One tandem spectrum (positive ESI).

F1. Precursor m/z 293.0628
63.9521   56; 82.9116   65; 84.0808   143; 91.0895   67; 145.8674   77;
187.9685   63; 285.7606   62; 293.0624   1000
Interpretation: Likely inorganic or metal-containing ion. tR 0.6 min.

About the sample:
Organism or sample type: Mus musculus
MS platform: Q Exactive
Social defeat: SD
Time: day -1
Material: feces
Latitude and longitude as deposited: 40.10 N, 107.25 W
Method: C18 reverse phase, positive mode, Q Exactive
Strain: C57BL/6N
Treatment: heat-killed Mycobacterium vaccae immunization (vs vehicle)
Setting: normal light:dark cycle
Data set: ONR Primary - Stool
Accession: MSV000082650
